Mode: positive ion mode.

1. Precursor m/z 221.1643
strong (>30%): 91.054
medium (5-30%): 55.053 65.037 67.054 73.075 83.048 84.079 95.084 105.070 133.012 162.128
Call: C13H21N2O+; most likely C13H20N2O as [M+H]+. No structure assigned. Elutes at 16.1 min.
Ranked candidates for C13H20N2O [M+H]+: 6-phenylhexylurea, NC(=O)NCCCCCCc1ccccc1: 20% | other: 80%
Fragment ions: 55.053 C4H7+ | 65.037 C5H5+ | 67.054 C5H7+ | 73.075 C3H9N2+ | 83.048 C5H7O+ | 84.079 C5H10N+ | 91.054 C7H7+ | 95.084 C7H11+ | 105.070 C8H9+ | 162.128 C11H16N+

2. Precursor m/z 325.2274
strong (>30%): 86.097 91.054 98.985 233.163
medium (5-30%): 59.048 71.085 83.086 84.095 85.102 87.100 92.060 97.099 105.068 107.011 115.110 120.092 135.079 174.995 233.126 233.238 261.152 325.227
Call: Likely Denatonium, CC[N+](CC)(CC(=O)Nc1c(C)cccc1C)Cc1ccccc1 (C21H29N2O, [M]+). Elutes at 16.1 min.
Ranked candidates for C21H29N2O [M]+: Denatonium, CC[N+](CC)(CC(=O)Nc1c(C)cccc1C)Cc1ccccc1: 86% | other: 14%
Fragment ions: 59.048 C3H7O+ | 71.085 C5H11+ | 83.086 C6H11+ | 85.102 C6H13+ | 86.097 C5H12N+ | 91.054 C7H7+ benzyl/tropylium | 115.110 C7H15O+ | 135.079 C9H11O+ | 233.163 C14H21N2O+ | 325.227 C21H29N2O+ precursor

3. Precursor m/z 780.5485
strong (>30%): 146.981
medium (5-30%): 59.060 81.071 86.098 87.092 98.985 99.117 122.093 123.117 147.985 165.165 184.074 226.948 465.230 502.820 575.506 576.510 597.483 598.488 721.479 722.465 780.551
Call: Tentatively the lipid PC 34:2 (C42H80NO8P, [M+Na]+). Elutes at 16.2 min.
Fragment ions: 99.117 C7H15+ | 122.093 C6H13NNa+ | 123.117 C9H15+ | 146.981 C2H5NaO4P+ | 598.488 C33H70NNaO4P+ | 721.479 C39H71NaO8P+ | 780.551 C42H80NNaO8P+ precursor

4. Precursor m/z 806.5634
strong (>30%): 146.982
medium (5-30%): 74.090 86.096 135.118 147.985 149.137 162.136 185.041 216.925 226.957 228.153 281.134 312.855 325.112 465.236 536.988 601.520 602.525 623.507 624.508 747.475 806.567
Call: C44H82NNaO8P+; most likely C44H82NO8P as [M+Na]+. No structure assigned. Class: Glycerophospholipids. Elutes at 16.3 min.
Fragment ions: 86.096 C5H12N+ | 146.982 C2H5NaO4P+ | 185.041 C6H10NaO5+ | 281.134 C13H22NaO5+ | 465.236 C23H39NaO6P+ | 806.567 C44H82NNaO8P+ precursor

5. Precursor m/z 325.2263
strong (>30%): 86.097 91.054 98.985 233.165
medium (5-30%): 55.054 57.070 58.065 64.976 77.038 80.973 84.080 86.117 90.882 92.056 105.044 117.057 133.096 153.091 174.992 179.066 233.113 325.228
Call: Likely Denatonium, CC[N+](CC)(CC(=O)Nc1c(C)cccc1C)Cc1ccccc1 (C21H29N2O, [M]+). Class: Carboxylic acids and derivatives. Elutes at 16.5 min.
Ranked candidates for C21H29N2O [M]+: Denatonium, CC[N+](CC)(CC(=O)Nc1c(C)cccc1C)Cc1ccccc1: 85% | other: 15%
Fragment ions: 55.054 C4H7+ | 57.070 C4H9+ | 58.065 C3H8N+ | 77.038 C6H5+ phenyl | 84.080 C5H10N+ | 86.097 C5H12N+ | 91.054 C7H7+ benzyl/tropylium | 105.044 C6H5N2+ | 233.165 C14H21N2O+ | 325.228 C21H29N2O+ precursor

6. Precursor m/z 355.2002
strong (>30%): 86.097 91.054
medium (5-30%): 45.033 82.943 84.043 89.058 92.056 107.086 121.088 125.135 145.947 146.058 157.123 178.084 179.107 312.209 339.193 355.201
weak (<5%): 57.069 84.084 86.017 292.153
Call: Small ions: 157.123 C9H17O2+, 107.086 C8H11+, 91.054 C7H7+, 86.097 C5H12N+, 45.033 C2H5O+. Often a marker: 91.054 (benzyl or tropylium), 86.097 (leucine or isoleucine immonium); isomers are possible. No formula scored well. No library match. Elutes at 16.6 min.

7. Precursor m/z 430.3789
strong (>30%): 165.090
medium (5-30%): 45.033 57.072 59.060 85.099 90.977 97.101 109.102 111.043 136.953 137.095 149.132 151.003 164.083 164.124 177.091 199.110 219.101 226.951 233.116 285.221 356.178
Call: Small ions: 149.132 C11H17+, 109.102 C8H13+, 97.101 C7H13+, 59.060 C2H7N2+, 45.033 C2H5O+. Ranked ion formulas (unconfirmed): C27H48N3O+, score 0.12. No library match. Elutes at 16.8 min.

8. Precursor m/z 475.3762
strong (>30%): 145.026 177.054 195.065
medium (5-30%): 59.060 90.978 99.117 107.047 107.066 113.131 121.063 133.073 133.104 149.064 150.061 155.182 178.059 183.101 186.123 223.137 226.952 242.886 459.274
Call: C30H51O4+; most likely C30H50O4 as [M+H]+. No structure assigned. Elutes at 16.9 min.
Ranked candidates for C30H50O4 [M+H]+: icosyl (E)-3-(4-hydroxy-3-methoxyphenyl)prop-2-enoate, CCCCCCCCCCCCCCCCCCCCOC(=O)C=Cc1ccc(O)c(OC)c1: 21% | other: 79%
Fragment ions: 99.117 C7H15+ | 113.131 C8H17+ | 121.063 C8H9O+ | 177.054 C10H9O3+ | 183.101 C10H15O3+ | 195.065 C10H11O4+

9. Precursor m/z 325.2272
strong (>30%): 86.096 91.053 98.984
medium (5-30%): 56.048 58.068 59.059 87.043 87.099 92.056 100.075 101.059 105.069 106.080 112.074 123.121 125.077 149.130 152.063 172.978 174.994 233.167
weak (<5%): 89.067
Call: The ion is C21H29N2O+. This scan alone may not settle the call. Elutes at 16.9 min.
Fragment ions: 56.048 C3H6N+ | 59.059 C2H7N2+ | 86.096 C5H12N+ | 91.053 C7H7+ | 100.075 C5H10NO+ | 105.069 C8H9+

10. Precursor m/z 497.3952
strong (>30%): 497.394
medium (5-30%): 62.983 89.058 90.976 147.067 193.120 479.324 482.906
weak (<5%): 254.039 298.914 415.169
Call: The ion is C31H54NaO3+. Another ion of the same compound would help confirm this. Elutes at 16.9 min.

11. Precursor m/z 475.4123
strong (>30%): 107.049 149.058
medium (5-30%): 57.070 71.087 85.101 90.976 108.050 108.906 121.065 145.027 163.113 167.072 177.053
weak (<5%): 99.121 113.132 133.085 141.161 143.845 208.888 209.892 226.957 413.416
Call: [M+H]+ of C31H54O3; a weak lead is octadecyl 3-(3-tert-butyl-4-hydroxyphenyl)propanoate, CCCCCCCCCCCCCCCCCCOC(=O)CCc1ccc(O)c(C(C)(C)C)c1 or something close to it. Elutes at 17.0 min.
Ranked candidates for C31H54O3 [M+H]+: octadecyl 3-(3-tert-butyl-4-hydroxyphenyl)propanoate, CCCCCCCCCCCCCCCCCCOC(=O)CCc1ccc(O)c(C(C)(C)C)c1: 40% | tetradecyl 3-(3,5-ditert-butyl-4-hydroxyphenyl)propanoate, CCCCCCCCCCCCCCOC(=O)CCc1cc(C(C)(C)C)c(O)c(C(C)(C)C)c1: 4% | other: 56%
Fragment ions: 57.070 C4H9+ | 85.101 C6H13+ | 107.049 C7H7O+ | 113.132 C8H17+ | 121.065 C8H9O+ | 149.058 C9H9O2+

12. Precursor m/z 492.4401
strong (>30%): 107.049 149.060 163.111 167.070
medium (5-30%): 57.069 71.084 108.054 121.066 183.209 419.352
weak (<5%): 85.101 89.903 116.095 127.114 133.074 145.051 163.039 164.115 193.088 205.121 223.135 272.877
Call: [M+NH4]+ of C31H54O3; a weak lead is octadecyl 3-(3-tert-butyl-4-hydroxyphenyl)propanoate, CCCCCCCCCCCCCCCCCCOC(=O)CCc1ccc(O)c(C(C)(C)C)c1 or something close to it. Class: Fatty Acyls. Elutes at 17.0 min.
Ranked candidates for C31H54O3 [M+NH4]+: octadecyl 3-(3-tert-butyl-4-hydroxyphenyl)propanoate, CCCCCCCCCCCCCCCCCCOC(=O)CCc1ccc(O)c(C(C)(C)C)c1: 68% | tetradecyl 3-(3,5-ditert-butyl-4-hydroxyphenyl)propanoate, CCCCCCCCCCCCCCOC(=O)CCc1cc(C(C)(C)C)c(O)c(C(C)(C)C)c1: 4% | other: 28%
Fragment ions: 57.069 C4H9+ | 71.084 C5H11+ | 107.049 C7H7O+ | 149.060 C9H9O2+ | 163.111 C11H15O+ | 167.070 C9H11O3+ | 205.121 C13H17O2+ | 419.352 C27H47O3+

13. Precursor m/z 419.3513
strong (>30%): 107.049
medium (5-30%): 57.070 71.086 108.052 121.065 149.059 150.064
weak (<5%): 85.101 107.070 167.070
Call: C27H47O3+; most likely C27H46O3 as [M+H]+. No structure assigned. Class: Fatty Acyls. Elutes at 17.0 min.
Ranked candidates for C27H46O3 [M+H]+: octadecyl 3-(4-hydroxyphenyl)propanoate, CCCCCCCCCCCCCCCCCCOC(=O)CCc1ccc(O)cc1: 29% | other: 71%
Fragment ions: 57.070 C4H9+ | 71.086 C5H11+ | 107.049 C7H7O+ | 121.065 C8H9O+ | 149.059 C9H9O2+

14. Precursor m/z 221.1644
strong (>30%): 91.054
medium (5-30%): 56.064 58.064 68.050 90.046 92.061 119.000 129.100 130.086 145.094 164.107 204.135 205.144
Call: Ion formula probably C13H21N2O+. Elutes at 17.0 min.
Fragment ions: 58.064 C3H8N+ | 68.050 C4H6N+ | 91.054 C7H7+ | 164.107 C10H14NO+

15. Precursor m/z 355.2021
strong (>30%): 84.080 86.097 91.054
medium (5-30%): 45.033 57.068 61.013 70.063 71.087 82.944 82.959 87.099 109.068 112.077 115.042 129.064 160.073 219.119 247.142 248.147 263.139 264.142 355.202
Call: The ion is C21H27N2O3+. This scan alone may not settle the call. Elutes at 17.1 min.
Fragment ions: 45.033 C2H5O+ | 84.080 C5H10N+ | 86.097 C5H12N+ | 91.054 C7H7+ | 247.142 C14H19N2O2+ | 263.139 C14H19N2O3+ | 355.202 C21H27N2O3+ precursor

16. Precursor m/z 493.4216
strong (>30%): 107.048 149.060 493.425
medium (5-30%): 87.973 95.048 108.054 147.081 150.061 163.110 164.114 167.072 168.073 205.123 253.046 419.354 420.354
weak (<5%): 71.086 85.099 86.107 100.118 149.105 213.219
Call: Ion formula probably C31H57O4+. Another ion of the same compound would help confirm this. Elutes at 17.1 min.
Fragment ions: 71.086 C5H11+ | 95.048 C6H7O+ | 107.048 C7H7O+ | 147.081 C10H11O+ | 149.060 C9H9O2+ | 163.110 C11H15O+ | 205.123 C13H17O2+ | 213.219 C14H29O+ | 493.425 C31H57O4+ precursor

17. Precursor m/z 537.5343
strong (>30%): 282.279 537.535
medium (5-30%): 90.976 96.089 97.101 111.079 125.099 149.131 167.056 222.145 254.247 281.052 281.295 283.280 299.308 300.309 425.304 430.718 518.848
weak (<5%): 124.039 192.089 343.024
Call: [M+H]+ of C34H68N2O2; a weak lead is N-[2-(hexadecanoylamino)ethyl]hexadecanamide, CCCCCCCCCCCCCCCC(=O)NCCNC(=O)CCCCCCCCCCCCCCC or something close to it. Class: Fatty Acyls. This scan alone may not settle the call. Elutes at 17.2 min.
Ranked candidates for C34H68N2O2 [M+H]+: N-[2-(hexadecanoylamino)ethyl]hexadecanamide, CCCCCCCCCCCCCCCC(=O)NCCNC(=O)CCCCCCCCCCCCCCC: 59% | other: 41%
Fragment ions: 97.101 C7H13+ | 111.079 C7H11O+ | 254.247 C16H32NO+ | 281.295 C18H37N2+ | 282.279 C18H36NO+ | 537.535 C34H69N2O2+ precursor

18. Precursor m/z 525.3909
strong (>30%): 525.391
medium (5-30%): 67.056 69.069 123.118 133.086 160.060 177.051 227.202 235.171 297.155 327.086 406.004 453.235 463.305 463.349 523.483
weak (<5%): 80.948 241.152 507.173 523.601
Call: Ion formula probably C32H54NaO4+. Another ion of the same compound would help confirm this. Elutes at 17.4 min.

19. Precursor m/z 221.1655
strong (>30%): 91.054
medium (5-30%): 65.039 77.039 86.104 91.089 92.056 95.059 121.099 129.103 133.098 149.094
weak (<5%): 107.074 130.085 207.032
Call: The ion is C13H21N2O+. This scan alone may not settle the call. Elutes at 17.5 min.
Fragment ions: 65.039 C5H5+ | 77.039 C6H5+ | 91.054 C7H7+

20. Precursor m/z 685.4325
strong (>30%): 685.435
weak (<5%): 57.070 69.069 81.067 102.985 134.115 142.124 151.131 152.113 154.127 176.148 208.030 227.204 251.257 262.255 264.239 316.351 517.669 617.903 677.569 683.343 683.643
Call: The ion is C42H63NaO4P+. Another ion of the same compound would help confirm this. Elutes at 17.7 min.

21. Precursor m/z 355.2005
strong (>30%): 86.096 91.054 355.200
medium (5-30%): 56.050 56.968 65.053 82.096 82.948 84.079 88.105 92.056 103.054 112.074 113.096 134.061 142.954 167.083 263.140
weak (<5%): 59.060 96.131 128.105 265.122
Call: Small ions: 103.054 C8H7+, 91.054 C7H7+, 86.096 C5H12N+, 56.050 C3H6N+. Often a marker: 91.054 (benzyl or tropylium), 86.096 (leucine or isoleucine immonium); isomers are possible. No formula scored well. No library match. Elutes at 17.7 min.

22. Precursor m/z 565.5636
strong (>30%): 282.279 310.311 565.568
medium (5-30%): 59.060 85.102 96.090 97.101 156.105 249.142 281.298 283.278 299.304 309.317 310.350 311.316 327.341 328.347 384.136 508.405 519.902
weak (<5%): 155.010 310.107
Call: Likely N-[2-(hexadecanoylamino)ethyl]octadecanamide, CCCCCCCCCCCCCCCCCC(=O)NCCNC(=O)CCCCCCCCCCCCCCC or a close isomer (C36H72N2O2, [M+H]+). Class: Fatty Acyls. Elutes at 17.9 min.
Ranked candidates for C36H72N2O2 [M+H]+: N-[2-(hexadecanoylamino)ethyl]octadecanamide, CCCCCCCCCCCCCCCCCC(=O)NCCNC(=O)CCCCCCCCCCCCCCC: 75% | other: 25%
Fragment ions: 59.060 C2H7N2+ | 85.102 C6H13+ | 97.101 C7H13+ | 282.279 C18H36NO+ | 299.304 C18H39N2O+ | 310.311 C20H40NO+ | 565.568 C36H73N2O2+ precursor

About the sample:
Sample origin: Nepenthes x ventrata
Instrument: Bruker Daltonics maXis series
Preparation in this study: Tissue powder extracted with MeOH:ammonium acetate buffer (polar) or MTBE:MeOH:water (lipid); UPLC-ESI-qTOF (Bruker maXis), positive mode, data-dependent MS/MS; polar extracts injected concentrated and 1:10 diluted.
Run details: method: diluted 1:10 injection, positive mode; extract: non-polar (MTBE); time: 0 h; material: leaf blade; treatment: untreated (no prey)
Title: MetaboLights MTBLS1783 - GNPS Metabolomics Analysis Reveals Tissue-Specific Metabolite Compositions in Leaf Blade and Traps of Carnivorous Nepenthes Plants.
Tags: GNPS Metabolomics MetaboLights
